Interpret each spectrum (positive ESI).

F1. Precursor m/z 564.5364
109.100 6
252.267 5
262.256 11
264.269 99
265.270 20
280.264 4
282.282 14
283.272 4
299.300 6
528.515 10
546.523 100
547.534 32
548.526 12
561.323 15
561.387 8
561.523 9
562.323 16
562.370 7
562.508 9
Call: Likely formula C36H69NO3 ([M+H]+, ion C36H70NO3+). Likely class: Sphingolipids. This scan alone may not settle the call. RT = 600 s.
Fragment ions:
  252.267 = C17H34N+
  264.269 = C18H34N+
  280.264 = C18H34NO+
  528.515 = C36H66NO+ loss of 2 H2O
  546.523 = C36H68NO2+ loss of H2O

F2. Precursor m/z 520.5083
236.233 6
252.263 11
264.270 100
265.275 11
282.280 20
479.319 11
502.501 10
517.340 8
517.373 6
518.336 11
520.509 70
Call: Composition C34H66NO2+; not identified further. This scan alone may not settle the call. RT = 597 s

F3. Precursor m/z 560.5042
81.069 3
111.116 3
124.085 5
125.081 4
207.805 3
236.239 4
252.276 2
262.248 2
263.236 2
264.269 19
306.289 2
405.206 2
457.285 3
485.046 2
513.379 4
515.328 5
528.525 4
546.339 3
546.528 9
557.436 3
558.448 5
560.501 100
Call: Composition C34H67NNaO3+; not identified further. This ion alone may not settle the call. RT = 599 s

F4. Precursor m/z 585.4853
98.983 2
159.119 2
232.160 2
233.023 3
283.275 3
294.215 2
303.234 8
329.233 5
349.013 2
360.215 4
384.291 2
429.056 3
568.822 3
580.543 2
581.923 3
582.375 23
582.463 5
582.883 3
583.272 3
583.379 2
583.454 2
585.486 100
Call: Ion formula probably C38H65O4+. This scan alone may not settle the call. RT = 620 s

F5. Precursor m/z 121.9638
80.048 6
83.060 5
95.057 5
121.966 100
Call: Reads as inorganic or metal-containing ion. This scan alone may not settle the call. RT = 607 s

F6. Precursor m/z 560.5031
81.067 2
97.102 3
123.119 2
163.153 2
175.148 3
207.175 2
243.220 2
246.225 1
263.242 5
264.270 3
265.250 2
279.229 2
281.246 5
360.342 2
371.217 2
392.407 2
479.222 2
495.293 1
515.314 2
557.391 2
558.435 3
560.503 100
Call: Composition C34H67NNaO3+; not identified further. This ion alone may not settle the call. RT = 597 s

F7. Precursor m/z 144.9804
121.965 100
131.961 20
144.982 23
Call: Reads as inorganic or metal-containing ion. RT = 621 s

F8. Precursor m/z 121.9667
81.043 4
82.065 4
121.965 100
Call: Reads as inorganic or metal-containing ion. This scan alone may not settle the call. RT = 610 s

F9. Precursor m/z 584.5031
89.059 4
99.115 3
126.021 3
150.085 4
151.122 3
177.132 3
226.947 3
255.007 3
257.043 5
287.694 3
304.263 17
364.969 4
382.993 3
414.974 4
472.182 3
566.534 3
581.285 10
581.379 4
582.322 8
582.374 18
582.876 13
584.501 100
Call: By mass alone: 151.122 C9H15N2+, 89.059 C4H9O2+. Possible markers: 89.059 (polyethylene glycol unit). No formula scored well. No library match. RT = 611 s

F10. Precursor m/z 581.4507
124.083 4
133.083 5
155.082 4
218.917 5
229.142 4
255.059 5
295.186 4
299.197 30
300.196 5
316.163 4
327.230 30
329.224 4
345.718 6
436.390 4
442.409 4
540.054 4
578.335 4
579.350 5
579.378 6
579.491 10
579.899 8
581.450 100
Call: Ion formula probably C36H62NaO4+. This scan alone may not settle the call. RT = 617 s

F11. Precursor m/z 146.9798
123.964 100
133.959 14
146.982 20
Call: Reads as inorganic or metal-containing ion. RT = 611 s

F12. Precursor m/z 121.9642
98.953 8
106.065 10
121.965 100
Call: Reads as inorganic or metal-containing ion. This scan alone may not settle the call. RT = 608 s

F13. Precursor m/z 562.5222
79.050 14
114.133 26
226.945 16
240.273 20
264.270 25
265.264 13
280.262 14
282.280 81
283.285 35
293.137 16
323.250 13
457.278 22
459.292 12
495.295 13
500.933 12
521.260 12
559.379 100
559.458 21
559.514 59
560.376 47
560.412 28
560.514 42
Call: Ion formula probably C36H68NO3+. This scan alone may not settle the call. RT = 611 s

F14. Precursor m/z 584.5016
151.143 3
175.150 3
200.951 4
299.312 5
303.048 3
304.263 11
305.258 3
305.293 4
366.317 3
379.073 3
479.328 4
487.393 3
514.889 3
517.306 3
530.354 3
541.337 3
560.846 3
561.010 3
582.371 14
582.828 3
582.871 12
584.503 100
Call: Ion formula probably C36H67NNaO3+. This ion alone may not settle the call. RT = 610 s

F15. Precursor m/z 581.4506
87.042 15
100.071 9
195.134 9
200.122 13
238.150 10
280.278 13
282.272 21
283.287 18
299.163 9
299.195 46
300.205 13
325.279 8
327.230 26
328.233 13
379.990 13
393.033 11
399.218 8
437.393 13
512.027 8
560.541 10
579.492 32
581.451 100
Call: Ion formula probably C36H62NaO4+. This scan alone may not settle the call. RT = 616 s

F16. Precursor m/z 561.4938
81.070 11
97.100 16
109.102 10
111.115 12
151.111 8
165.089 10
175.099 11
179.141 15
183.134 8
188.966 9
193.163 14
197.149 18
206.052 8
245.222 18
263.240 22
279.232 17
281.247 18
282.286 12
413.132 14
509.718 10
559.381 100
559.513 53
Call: Ion formula probably C33H66N2NaO3+. This ion alone may not settle the call. RT = 595 s

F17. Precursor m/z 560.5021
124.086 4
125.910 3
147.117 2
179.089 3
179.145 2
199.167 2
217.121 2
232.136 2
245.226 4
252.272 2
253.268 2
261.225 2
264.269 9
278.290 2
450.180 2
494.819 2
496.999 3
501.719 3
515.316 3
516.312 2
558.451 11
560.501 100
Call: Ion formula probably C36H66NO3+. This scan alone may not settle the call. RT = 598 s

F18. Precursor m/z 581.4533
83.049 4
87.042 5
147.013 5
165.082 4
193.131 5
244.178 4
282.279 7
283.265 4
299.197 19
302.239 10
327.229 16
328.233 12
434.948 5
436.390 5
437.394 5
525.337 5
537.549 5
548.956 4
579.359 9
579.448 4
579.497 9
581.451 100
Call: Ion formula probably C36H62NaO4+. This scan alone may not settle the call. RT = 616 s

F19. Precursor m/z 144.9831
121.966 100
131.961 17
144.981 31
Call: Ion formula probably C5H2N2NaS+. This scan alone may not settle the call. Much of the strong signal is not assigned to this ion. RT = 607 s

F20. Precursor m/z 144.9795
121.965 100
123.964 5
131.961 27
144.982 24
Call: Reads as inorganic or metal-containing ion. RT = 608 s

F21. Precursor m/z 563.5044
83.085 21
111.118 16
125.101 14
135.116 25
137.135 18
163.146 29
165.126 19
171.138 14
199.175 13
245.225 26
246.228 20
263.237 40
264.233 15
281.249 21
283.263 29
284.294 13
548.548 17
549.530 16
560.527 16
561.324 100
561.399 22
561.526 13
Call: Composition C36H67O4+; not identified further. This scan alone may not settle the call. Much of the strong signal is not assigned to this ion. RT = 620 s

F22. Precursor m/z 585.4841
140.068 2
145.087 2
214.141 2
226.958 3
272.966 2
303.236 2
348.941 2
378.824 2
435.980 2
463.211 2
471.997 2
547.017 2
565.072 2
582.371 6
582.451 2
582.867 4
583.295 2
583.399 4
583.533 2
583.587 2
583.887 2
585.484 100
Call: Ion formula probably C38H65O4+. This scan alone may not settle the call. RT = 621 s

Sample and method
Species: Homo sapiens
Instrument: maXis impact HD
Run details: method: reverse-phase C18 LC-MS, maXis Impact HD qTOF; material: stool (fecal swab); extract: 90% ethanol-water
Dataset: American Gut Phase 1 - Metabolomics
